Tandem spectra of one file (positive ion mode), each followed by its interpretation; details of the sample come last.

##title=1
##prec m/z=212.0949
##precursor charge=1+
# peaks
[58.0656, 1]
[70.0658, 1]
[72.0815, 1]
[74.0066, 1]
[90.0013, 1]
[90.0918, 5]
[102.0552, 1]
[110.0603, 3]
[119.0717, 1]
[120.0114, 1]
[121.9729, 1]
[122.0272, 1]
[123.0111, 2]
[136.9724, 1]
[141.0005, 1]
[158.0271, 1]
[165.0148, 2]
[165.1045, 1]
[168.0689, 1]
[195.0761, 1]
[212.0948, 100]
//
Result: C7H18NO4S+; most likely C7H17NO4S as [M+H]+. No structure assigned. Likely class: Organic sulfonic acids and derivatives. RT 8.2 min. Collision energy 30.
Peaks: m/z 58.0656 C3H8N+ | m/z 70.0658 C4H8N+ | m/z 72.0815 C4H10N+ | m/z 74.0066 C2H4NS+ | m/z 90.0013 C2H4NOS+ | m/z 90.0918 C4H12NO+ | m/z 102.0552 C4H8NO2+ | m/z 110.0603 C6H8NO+ | m/z 122.0272 C3H8NO2S+ (C4H10O2 lost) | m/z 123.0111 C3H7O3S+ (C4H11NO lost) | m/z 168.0689 C5H14NO3S+ (C2H4O lost) | m/z 212.0948 C7H18NO4S+ (precursor)
Chance of each structure for C7H17NO4S [M+H]+: 0.33 C[N+](C)(CCO)CCCS(=O)(=O)[O-] | 0.67 not listed

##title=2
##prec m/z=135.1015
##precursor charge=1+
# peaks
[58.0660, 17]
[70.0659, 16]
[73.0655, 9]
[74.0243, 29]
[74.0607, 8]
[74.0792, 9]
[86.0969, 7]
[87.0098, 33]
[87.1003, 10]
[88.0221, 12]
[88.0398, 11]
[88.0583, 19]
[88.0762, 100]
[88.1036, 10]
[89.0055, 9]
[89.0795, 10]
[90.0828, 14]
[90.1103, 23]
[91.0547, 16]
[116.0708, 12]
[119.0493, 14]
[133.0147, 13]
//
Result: Fragments with one fitting formula: 88.0762 C4H10NO+, 86.0969 C5H12N+, 74.0607 C3H8NO+, 73.0655 C4H9O+, 70.0659 C4H8N+, 58.0660 C3H8N+. Formula: undetermined. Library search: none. RT 8.3 min. Collision energy 30.

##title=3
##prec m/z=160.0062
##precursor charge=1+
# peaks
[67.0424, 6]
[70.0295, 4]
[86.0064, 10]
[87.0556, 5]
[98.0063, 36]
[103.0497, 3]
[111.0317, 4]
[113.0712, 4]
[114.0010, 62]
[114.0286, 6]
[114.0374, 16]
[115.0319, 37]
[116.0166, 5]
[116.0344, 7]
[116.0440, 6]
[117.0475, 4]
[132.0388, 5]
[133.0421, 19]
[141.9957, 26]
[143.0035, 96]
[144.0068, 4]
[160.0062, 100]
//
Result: C5H6NO3S+; most likely C5H5NO3S as [M+H]+. No structure assigned. RT 8.3 min. Collision energy 30.
Peaks: m/z 70.0295 C3H4NO+ (C2H2O2S lost) | m/z 86.0064 C3H4NS+ (C2H2O3 lost) | m/z 98.0063 C4H4NS+ (CH2O3 lost) | m/z 114.0010 C4H4NOS+ (CH2O2 lost) | m/z 116.0166 C4H6NOS+ (CO2 lost) | m/z 141.9957 C5H4NO2S+ (H2O lost) | m/z 143.0035 C5H5NO2S+• | m/z 160.0062 C5H6NO3S+ (precursor)
Chance of each structure for C5H5NO3S [M+H]+: 0.18 O=C(O)C1=NC=CS(O)=C1 (in silico) | 0.82 not listed

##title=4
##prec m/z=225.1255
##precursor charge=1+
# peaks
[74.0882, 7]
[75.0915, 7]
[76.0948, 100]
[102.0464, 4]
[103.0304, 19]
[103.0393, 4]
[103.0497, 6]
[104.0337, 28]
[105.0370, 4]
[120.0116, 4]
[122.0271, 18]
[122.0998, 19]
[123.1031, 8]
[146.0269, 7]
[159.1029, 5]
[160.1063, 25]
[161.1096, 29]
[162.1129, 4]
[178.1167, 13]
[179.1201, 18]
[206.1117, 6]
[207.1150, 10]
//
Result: Losses from the precursor: CH2O2 to 179.1201, CH2O2 + H2O to 161.1096. Fragments with one fitting formula: 75.0915 C3H11N2+. Formula: undetermined. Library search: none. RT 8.3 min. Collision energy 30.

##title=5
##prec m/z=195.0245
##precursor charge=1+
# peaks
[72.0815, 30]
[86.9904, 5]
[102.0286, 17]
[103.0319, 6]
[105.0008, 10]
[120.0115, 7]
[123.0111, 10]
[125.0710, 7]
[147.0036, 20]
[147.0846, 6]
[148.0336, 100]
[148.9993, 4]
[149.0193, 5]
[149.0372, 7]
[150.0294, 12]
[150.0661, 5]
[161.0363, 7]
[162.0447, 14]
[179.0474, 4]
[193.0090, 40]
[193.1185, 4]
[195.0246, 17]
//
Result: Formula: undetermined. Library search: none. The spectrum may be mixed. RT 8.3 min. Collision energy 30.

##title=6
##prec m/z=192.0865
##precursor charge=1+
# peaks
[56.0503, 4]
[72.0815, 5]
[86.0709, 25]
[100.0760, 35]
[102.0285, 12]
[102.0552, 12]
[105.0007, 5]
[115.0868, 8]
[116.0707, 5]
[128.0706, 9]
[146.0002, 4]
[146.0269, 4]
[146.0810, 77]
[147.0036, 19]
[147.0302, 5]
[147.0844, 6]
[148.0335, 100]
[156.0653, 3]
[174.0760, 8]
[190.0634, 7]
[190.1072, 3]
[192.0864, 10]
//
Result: The ion is C7H14NO5+. Another ion of the same compound would help confirm this. Some main peaks are unassigned, so the spectrum may be mixed. RT 8.3 min. Collision energy 30.

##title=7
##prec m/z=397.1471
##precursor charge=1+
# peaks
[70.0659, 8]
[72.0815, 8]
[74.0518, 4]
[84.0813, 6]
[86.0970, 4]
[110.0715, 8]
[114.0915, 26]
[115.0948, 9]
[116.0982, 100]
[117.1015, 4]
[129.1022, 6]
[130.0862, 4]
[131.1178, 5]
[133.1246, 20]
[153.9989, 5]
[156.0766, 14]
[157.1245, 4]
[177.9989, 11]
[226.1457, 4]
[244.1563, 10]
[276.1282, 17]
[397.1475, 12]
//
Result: Fragments with one fitting formula: 156.0766 C6H10N3O2+, 114.0915 C6H12NO+, 84.0813 C5H10N+, 72.0815 C4H10N+, 70.0659 C4H8N+. Formula: undetermined. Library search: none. RT 8.3 min. Collision energy 30.

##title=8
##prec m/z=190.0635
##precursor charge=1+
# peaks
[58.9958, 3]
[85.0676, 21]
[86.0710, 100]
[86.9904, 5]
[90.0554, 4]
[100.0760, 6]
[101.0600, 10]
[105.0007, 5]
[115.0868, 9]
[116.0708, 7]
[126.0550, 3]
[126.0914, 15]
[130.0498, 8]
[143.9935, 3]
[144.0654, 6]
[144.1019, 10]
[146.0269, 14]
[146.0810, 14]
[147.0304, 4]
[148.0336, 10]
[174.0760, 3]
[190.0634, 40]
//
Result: Fragments with one fitting formula: 116.0708 C5H10NO2+, 115.0868 C5H11N2O+, 101.0600 C5H9O2+, 100.0760 C5H10NO+, 86.0710 C3H8N3+. Formula: undetermined. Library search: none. RT 8.4 min. Collision energy 30.

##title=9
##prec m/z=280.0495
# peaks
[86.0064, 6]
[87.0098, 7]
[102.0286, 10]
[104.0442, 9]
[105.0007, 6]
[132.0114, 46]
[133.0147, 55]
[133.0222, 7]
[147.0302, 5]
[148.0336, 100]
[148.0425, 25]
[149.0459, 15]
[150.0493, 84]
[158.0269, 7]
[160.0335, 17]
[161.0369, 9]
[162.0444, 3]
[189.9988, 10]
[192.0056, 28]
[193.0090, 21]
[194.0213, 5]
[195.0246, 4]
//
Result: Tentative composition C9H15N2O4S2+. The selected precursor is its M+1 isotope peak. The spectrum may be mixed. RT 8.4 min. Collision energy 30.

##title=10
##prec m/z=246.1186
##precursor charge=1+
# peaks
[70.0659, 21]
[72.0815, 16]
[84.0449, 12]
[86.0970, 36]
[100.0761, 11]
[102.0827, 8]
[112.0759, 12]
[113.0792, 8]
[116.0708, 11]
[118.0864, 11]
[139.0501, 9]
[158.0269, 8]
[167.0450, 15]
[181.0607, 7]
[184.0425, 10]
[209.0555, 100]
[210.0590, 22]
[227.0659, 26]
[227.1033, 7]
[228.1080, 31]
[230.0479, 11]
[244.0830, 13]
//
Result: Losses from the precursor: H2O to 228.1080. Fragments with one fitting formula: 139.0501 C6H7N2O2+. Formula: undetermined. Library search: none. RT 8.4 min. Collision energy 30.

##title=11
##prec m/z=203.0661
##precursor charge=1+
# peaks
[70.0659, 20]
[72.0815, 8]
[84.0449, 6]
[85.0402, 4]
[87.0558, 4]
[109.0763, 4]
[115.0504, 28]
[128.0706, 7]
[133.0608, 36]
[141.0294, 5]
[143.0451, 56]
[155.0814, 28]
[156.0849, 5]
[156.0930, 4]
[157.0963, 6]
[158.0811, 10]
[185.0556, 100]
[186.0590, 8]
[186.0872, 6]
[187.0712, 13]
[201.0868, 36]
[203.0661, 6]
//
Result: C7H11N2O5+; most likely C7H10N2O5 as [M+H]+. No structure assigned. Likely class: Carboxylic acids and derivatives. RT 8.4 min. Collision energy 30.
Peaks: m/z 70.0659 C4H8N+ | m/z 72.0815 C4H10N+ | m/z 84.0449 C4H6NO+ | m/z 85.0402 C3H5N2O+ | m/z 87.0558 C3H7N2O+ | m/z 115.0504 C4H7N2O2+ (C3H4O3 lost) | m/z 128.0706 C6H10NO2+ (CHNO3 lost) | m/z 133.0608 C4H9N2O3+ (C3H2O2 lost) | m/z 141.0294 C5H5N2O3+ (C2H6O2 lost) | m/z 143.0451 C5H7N2O3+ (C2H4O2 lost) | m/z 185.0556 C7H9N2O4+ (H2O lost) | m/z 203.0661 C7H11N2O5+ (precursor)

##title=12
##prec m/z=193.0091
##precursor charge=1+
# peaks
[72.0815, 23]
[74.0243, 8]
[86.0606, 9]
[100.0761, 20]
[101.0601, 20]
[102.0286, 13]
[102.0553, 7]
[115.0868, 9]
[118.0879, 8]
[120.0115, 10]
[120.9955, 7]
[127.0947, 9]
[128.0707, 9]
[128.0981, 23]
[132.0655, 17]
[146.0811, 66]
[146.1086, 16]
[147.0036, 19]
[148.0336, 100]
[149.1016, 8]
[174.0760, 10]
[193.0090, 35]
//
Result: Losses from the precursor: CH2O2 to 147.0036. Formula: undetermined. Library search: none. RT 8.5 min. Collision energy 30.

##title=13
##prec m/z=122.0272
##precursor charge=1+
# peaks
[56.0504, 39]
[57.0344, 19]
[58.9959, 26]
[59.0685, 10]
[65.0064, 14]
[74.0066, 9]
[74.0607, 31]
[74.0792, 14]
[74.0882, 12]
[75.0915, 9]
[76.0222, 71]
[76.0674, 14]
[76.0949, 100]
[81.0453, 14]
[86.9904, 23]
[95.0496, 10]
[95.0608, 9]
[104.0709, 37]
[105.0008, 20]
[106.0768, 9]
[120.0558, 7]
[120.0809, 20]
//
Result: The ion is C3H8NO2S+. The spectrum may be mixed. RT 8.5 min. Collision energy 30.
Peaks: m/z 56.0504 C3H6N+ (H2O2S lost) | m/z 57.0344 C3H5O+ (H3NOS lost) | m/z 58.9959 C2H3S+ (CH5NO2 lost) | m/z 65.0064 CH5OS+ (C2H3NO lost) | m/z 74.0066 C2H4NS+ (CH4O2 lost) | m/z 74.0607 C3H8NO+ (OS lost) | m/z 76.0222 C2H6NS+ (CH2O2 lost) | m/z 86.9904 C3H3OS+ (H2O + NH3 lost) | m/z 105.0008 C3H5O2S+ (NH3 lost)

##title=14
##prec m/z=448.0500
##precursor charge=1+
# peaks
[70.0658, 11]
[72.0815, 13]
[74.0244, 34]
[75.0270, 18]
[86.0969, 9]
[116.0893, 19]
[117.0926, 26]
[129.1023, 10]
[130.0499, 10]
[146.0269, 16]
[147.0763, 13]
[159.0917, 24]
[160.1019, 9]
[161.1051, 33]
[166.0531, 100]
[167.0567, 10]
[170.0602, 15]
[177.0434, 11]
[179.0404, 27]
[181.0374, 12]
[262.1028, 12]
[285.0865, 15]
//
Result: Fragments with one fitting formula: 159.0917 C10H11N2+, 147.0763 C5H11N2O3+, 130.0499 C5H8NO3+, 86.0969 C5H12N+, 74.0244 C2H4NO2+, 72.0815 C4H10N+, 70.0658 C4H8N+. Formula: undetermined. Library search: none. The spectrum may be mixed. RT 8.6 min. Collision energy 30.

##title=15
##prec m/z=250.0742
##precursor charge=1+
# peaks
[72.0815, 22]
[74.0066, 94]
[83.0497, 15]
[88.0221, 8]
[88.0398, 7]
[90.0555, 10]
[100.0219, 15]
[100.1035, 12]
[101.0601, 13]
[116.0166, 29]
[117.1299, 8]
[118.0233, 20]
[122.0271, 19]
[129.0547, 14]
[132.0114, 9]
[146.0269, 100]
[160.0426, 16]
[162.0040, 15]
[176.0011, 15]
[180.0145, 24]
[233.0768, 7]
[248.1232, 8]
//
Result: Tentative composition C9H16NO5S+. The spectrum may be mixed. RT 8.6 min. Collision energy 30.
Peaks: m/z 72.0815 C4H10N+ | m/z 74.0066 C2H4NS+ | m/z 83.0497 C5H7O+ | m/z 88.0221 C3H6NS+ | m/z 88.0398 C3H6NO2+ | m/z 90.0555 C3H8NO2+ | m/z 100.0219 C4H6NS+ | m/z 101.0601 C5H9O2+ | m/z 116.0166 C4H6NOS+ | m/z 122.0271 C3H8NO2S+ | m/z 129.0547 C6H9O3+ | m/z 132.0114 C4H6NO2S+ | m/z 146.0269 C5H8NO2S+ | m/z 160.0426 C6H10NO2S+ (C3H6O3 lost) | m/z 176.0011 C5H6NO4S+ (C4H10O lost)

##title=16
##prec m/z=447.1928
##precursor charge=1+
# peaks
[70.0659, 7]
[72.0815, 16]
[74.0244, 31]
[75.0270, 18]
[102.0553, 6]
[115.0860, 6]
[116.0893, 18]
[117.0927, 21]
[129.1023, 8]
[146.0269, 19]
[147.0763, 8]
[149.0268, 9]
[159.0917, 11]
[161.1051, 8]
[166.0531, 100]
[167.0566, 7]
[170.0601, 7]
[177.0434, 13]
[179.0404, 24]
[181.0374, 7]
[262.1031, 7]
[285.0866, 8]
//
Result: Fragments with one fitting formula: 159.0917 C10H11N2+, 147.0763 C5H11N2O3+, 115.0860 C5H11N2O+, 102.0553 C4H8NO2+, 74.0244 C2H4NO2+, 72.0815 C4H10N+, 70.0659 C4H8N+. Formula: undetermined. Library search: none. RT 8.6 min. Collision energy 30.

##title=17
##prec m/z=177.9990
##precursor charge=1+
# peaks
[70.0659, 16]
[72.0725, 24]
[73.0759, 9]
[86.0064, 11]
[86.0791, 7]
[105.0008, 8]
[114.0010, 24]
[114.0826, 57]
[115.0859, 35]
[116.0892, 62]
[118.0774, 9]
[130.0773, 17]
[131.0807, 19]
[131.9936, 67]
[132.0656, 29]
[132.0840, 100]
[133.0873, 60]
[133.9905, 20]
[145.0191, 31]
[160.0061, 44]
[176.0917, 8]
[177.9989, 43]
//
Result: Tentative composition C5H8NO2S2+. This spectrum alone may not be enough to confirm it. Some main peaks are unassigned, so the spectrum may be mixed. The spectrum may be mixed. RT 8.6 min. Collision energy 30.

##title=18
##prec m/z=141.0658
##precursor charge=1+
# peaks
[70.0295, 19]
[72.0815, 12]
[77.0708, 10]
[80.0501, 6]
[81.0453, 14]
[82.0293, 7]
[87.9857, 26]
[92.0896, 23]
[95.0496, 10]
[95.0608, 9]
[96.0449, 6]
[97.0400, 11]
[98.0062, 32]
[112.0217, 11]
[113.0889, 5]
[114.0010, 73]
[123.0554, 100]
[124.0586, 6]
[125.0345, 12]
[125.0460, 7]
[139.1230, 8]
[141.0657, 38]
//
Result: C6H9N2O2+; most likely C6H8N2O2 as [M+H]+. No structure assigned. RT 8.7 min. Collision energy 30.

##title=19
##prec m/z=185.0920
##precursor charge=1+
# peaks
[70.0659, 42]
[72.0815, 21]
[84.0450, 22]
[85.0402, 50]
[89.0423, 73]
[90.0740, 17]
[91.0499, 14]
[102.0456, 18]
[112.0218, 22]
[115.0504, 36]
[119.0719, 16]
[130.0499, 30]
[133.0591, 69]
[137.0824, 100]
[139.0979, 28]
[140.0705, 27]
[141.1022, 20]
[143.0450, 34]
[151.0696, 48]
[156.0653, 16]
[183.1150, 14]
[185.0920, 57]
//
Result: Tentative composition C8H13N2O3+. RT 8.7 min. Collision energy 30.

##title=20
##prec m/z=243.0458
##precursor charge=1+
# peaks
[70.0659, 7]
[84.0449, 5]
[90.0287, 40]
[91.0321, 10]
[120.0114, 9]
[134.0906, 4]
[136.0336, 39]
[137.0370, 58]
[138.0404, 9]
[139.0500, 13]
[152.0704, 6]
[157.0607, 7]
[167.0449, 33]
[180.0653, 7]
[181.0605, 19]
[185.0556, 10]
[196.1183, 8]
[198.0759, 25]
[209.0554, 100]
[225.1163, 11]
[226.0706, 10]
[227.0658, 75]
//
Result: The ion is C6H15N2O4S2+. Another ion of the same compound would help confirm this. Some main peaks are unassigned, so the spectrum may be mixed. The spectrum may be mixed. RT 8.7 min. Collision energy 30.

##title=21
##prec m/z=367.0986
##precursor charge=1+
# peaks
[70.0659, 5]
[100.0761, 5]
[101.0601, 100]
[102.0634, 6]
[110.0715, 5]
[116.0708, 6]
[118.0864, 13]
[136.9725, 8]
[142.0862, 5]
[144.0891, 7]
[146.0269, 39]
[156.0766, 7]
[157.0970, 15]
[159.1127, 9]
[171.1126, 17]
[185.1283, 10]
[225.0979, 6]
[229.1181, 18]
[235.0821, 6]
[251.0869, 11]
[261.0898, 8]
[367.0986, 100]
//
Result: Fragments with one fitting formula: 156.0766 C6H10N3O2+, 118.0864 C5H12NO2+, 116.0708 C5H10NO2+, 101.0601 C5H9O2+, 70.0659 C4H8N+. Formula: undetermined. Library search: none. RT 8.7 min. Collision energy 30.

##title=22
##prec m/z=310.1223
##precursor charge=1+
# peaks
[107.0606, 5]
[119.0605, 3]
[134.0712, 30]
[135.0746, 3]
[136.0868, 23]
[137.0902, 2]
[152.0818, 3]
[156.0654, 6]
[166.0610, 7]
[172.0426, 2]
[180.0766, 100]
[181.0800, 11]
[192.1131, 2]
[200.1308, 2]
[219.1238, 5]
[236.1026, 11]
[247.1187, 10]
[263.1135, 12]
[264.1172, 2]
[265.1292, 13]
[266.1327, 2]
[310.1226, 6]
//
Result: Tentative formulas, best first: C14H20N3O3S+ (score 0.72, explains 74%). Top candidate: [M+H]+ of C14H19N3O3S. Assuming C14H20N3O3S+: main product ions: 236.1026 C11H14N3O3+, 180.0766 C8H10N3O2+, 166.0610 C7H8N3O2+, 156.0654 C7H10NO3+, 136.0868 C7H10N3+, 134.0712 C7H8N3+, 107.0606 C6H7N2+. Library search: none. RT 8.7 min. Collision energy 30.

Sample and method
Species: Mus musculus gut microbiota
Instrument: Thermo Q Exactive Orbitrap
Study design: Fecal microbiota from mice were cultured anaerobically with 13C-labelled inulin or 13C-cellulose to trace fiber-derived metabolites. The design pairs each mouse sample across the two fibers, and the culture medium was analysed by stable isotope-resolved metabolomics.
Time: 24 h
Material: culture medium of fecal microbiota
Dose: 4 g/L
Method: HILIC positive mode
Treatment: 13C-inulin
Project: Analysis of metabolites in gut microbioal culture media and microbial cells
